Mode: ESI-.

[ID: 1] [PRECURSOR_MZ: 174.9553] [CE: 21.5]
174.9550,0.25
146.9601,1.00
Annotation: Likely inorganic or metal-containing ion. This scan alone may not settle the call. (p = 0.78). Observed at 24.3 min.

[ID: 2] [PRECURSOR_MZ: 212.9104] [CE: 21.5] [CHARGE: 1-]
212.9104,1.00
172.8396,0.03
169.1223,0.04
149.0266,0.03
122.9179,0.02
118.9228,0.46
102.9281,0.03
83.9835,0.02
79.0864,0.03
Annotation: Likely inorganic or metal-containing ion. This scan alone may not settle the call. (p = 0.78). Observed at 24.3 min.

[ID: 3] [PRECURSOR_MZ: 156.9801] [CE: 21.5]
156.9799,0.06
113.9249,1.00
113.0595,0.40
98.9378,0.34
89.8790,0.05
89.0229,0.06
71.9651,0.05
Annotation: Likely inorganic or metal-containing ion. (p = 0.80) The spectrum may be mixed. Observed at 24.3 min.

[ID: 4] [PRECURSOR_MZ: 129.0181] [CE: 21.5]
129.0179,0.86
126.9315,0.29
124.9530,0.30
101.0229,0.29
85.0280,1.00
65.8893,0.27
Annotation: Likely inorganic or metal-containing ion. This scan alone may not settle the call. (p = 0.78) The spectrum may be mixed. Observed at 24.3 min.

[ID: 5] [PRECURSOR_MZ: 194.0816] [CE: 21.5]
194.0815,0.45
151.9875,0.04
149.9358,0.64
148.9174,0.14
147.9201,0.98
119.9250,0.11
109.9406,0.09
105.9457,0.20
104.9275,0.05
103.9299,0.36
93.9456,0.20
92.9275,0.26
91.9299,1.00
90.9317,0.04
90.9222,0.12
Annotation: Likely inorganic or metal-containing ion. (p = 0.80) The spectrum may be mixed. Observed at 24.3 min.

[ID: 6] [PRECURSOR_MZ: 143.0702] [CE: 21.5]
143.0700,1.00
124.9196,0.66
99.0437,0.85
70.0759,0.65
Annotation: Likely inorganic or metal-containing ion. This scan alone may not settle the call. (p = 0.78) The spectrum may be mixed. Observed at 24.3 min.

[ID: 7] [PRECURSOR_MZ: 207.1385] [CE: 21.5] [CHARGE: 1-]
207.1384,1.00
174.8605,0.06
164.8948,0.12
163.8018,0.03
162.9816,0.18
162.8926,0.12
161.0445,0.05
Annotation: Likely inorganic or metal-containing ion. (p = 0.80) The spectrum may be mixed. Observed at 24.3 min.

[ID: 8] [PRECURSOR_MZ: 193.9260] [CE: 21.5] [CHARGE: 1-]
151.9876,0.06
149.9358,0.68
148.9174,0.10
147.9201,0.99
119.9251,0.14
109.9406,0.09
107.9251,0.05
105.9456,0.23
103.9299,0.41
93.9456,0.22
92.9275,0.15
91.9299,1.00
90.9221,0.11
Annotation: Likely inorganic or metal-containing ion. (p = 0.80). Observed at 24.3 min.

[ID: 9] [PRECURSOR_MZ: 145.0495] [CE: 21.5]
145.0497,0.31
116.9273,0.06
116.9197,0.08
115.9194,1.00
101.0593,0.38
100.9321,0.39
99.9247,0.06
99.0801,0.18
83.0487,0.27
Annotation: Likely inorganic or metal-containing ion. This scan alone may not settle the call. (p = 0.78) The spectrum may be mixed. Observed at 24.3 min.

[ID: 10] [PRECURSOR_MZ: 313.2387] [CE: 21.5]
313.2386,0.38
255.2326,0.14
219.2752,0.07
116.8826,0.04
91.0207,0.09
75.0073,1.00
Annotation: C18H33O4-; most likely C18H34O4 as [M-H]-. No structure assigned. Observed at 24.3 min.

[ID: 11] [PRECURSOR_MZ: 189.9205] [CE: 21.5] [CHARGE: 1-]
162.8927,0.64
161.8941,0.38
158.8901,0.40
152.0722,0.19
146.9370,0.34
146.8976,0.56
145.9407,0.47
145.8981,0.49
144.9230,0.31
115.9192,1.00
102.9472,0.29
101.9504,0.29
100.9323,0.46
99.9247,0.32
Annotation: Likely inorganic or metal-containing ion. (p = 0.80). Observed at 24.3 min.

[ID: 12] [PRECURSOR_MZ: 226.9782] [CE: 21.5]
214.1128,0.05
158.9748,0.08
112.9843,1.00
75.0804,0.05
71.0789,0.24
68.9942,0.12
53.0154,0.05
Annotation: Likely inorganic or metal-containing ion. This scan alone may not settle the call. (p = 0.78). Observed at 24.3 min.

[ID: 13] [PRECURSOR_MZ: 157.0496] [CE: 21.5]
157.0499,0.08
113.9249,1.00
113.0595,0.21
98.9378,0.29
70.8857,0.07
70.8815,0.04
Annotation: Likely inorganic or metal-containing ion. (p = 0.80) The spectrum may be mixed. Observed at 24.3 min.

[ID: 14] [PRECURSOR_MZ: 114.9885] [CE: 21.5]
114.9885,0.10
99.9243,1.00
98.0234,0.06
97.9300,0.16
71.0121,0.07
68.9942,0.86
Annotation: Likely inorganic or metal-containing ion. This scan alone may not settle the call. (p = 0.78) The spectrum may be mixed. Observed at 24.3 min.

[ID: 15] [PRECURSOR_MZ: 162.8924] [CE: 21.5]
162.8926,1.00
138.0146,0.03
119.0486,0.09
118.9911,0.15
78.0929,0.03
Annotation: Likely inorganic or metal-containing ion. This scan alone may not settle the call. (p = 0.78) The spectrum may be mixed. Observed at 24.3 min.

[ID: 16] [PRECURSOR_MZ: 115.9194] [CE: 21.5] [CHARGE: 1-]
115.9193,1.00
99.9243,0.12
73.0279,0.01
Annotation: Likely inorganic or metal-containing ion. This scan alone may not settle the call. (p = 0.78). Observed at 24.4 min.

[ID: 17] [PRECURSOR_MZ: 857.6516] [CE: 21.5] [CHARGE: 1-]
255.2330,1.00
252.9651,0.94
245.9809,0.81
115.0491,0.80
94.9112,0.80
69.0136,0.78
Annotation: Best ion formula, uncertain: C52H89O9-. This scan alone may not settle the call. Some main peaks are unassigned, so the spectrum may be mixed. Observed at 24.4 min.

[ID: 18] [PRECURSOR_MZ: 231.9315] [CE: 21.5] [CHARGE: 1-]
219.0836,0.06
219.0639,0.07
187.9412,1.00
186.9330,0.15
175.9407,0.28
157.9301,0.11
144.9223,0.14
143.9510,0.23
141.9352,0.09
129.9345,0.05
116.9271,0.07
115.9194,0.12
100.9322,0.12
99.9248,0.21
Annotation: Likely inorganic or metal-containing ion. (p = 0.80). Observed at 24.4 min.

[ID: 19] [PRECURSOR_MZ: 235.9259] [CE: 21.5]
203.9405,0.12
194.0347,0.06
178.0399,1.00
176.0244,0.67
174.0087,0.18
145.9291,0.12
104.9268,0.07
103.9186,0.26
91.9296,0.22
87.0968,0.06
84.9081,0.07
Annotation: Likely inorganic or metal-containing ion. (p = 0.80). Observed at 24.4 min.

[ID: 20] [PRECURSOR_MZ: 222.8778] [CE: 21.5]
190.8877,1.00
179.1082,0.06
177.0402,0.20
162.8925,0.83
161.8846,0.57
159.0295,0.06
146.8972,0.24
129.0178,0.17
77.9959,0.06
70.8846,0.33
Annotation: Likely inorganic or metal-containing ion. (p = 0.80). Observed at 24.4 min.

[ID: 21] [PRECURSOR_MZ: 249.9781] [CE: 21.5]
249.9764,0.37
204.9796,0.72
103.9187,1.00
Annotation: Likely inorganic or metal-containing ion. This scan alone may not settle the call. (p = 0.78) The spectrum may be mixed. Observed at 24.4 min.

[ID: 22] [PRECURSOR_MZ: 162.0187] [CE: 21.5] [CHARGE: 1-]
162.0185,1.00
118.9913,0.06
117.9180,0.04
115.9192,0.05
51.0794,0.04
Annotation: Likely inorganic or metal-containing ion. This scan alone may not settle the call. (p = 0.78). Observed at 24.4 min.

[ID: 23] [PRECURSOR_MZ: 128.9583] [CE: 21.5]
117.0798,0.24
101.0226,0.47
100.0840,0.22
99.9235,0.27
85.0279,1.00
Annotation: Likely inorganic or metal-containing ion. This scan alone may not settle the call. (p = 0.78) The spectrum may be mixed. Observed at 24.4 min.

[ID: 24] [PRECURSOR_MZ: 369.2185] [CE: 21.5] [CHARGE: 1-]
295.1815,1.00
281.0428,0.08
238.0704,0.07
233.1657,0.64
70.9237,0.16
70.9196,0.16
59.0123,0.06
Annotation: Best ion formula, uncertain: C22H29N2O3-. This scan alone may not settle the call. (p = 0.82). Observed at 24.4 min.

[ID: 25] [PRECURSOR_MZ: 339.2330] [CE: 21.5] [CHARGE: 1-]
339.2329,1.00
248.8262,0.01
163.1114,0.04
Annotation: [M-H]- of C23H32O2, probably 2,2`-Methylenebis(6-tert-butyl-p-cresol), Cc1cc(Cc2cc(C)cc(C(C)(C)C)c2O)c(O)c(C(C)(C)C)c1. Observed at 24.4 min.

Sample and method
Sample origin: Solanum lycopersicum
Instrument: Thermo Q Exactive Plus Orbitrap
Sample: method: C30 reversed phase, negative mode; extract: isopropanol/chloroform/methanol lipid extraction; material: roots; treatment: hypoxia (48 h waterlogging); strain: Moneymaker; chromatography: Reversed phase; Thermo Accucore C30 (150 x 2.1mm,2.6um)
Data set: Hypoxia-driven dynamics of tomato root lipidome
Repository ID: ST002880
